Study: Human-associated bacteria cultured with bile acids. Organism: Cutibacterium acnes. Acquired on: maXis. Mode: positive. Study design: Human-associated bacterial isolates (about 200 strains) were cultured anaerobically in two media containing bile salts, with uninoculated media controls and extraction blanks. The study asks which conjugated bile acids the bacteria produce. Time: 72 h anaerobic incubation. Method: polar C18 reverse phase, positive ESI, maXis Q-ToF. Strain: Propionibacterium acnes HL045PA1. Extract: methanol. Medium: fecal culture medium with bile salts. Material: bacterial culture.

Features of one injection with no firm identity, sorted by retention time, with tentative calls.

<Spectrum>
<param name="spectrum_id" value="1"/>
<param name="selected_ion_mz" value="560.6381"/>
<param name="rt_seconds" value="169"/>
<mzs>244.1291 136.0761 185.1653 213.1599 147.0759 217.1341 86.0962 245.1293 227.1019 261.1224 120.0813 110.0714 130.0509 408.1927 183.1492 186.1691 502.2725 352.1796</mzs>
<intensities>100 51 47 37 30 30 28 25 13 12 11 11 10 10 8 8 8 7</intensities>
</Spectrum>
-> Small ions: 147.0759 C5H11N2O3+, 136.0761 C8H10NO+, 120.0813 C8H10N+, 86.0962 C5H12N+. No formula scored well. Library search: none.

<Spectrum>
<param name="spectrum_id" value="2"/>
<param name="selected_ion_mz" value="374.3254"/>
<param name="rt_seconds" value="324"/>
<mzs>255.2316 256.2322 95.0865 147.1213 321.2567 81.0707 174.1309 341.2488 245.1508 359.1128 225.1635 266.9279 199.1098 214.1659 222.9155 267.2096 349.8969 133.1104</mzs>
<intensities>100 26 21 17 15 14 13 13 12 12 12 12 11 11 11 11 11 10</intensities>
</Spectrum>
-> Tentative composition C21H44NO4+. Much of the strong signal is not assigned to this ion.

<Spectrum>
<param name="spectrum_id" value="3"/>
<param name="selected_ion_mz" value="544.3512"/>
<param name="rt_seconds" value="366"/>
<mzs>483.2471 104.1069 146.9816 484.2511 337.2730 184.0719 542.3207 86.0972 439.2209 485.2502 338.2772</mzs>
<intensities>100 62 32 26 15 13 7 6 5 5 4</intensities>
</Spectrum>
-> Small ions: 104.1069 C5H14NO+, 86.0972 C5H12N+. No formula scored well. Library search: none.

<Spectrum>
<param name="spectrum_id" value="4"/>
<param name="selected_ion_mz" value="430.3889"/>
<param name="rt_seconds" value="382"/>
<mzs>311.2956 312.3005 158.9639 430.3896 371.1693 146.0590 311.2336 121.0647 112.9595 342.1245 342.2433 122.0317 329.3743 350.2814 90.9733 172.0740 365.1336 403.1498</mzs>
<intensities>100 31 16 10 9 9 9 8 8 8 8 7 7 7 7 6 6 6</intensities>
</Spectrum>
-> Tentative composition C25H52NO4+. Estimated probability 0.65.
Peak assignments: 121.0647 = C8H9O+; 311.2956 = C20H39O2+; 430.3896 = precursor

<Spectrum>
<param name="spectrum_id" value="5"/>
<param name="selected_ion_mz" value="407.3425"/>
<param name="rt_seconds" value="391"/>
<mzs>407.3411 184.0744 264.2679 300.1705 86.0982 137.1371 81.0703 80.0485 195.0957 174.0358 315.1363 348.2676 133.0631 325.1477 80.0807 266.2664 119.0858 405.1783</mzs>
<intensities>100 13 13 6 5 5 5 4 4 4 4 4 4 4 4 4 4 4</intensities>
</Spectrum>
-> Mass differences fit C3H9N to 348.2676. Small ions: 119.0858 C9H11+, 81.0703 C6H9+. No formula scored well. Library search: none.

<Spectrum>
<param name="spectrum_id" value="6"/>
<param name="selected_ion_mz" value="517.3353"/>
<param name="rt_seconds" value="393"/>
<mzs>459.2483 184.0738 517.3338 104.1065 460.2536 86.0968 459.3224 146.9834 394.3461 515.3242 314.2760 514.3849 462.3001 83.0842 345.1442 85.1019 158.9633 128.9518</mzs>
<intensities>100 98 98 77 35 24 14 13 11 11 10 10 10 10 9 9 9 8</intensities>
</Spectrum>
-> Small ions: 104.1065 C5H14NO+, 86.0968 C5H12N+, 85.1019 C6H13+. No formula scored well. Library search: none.
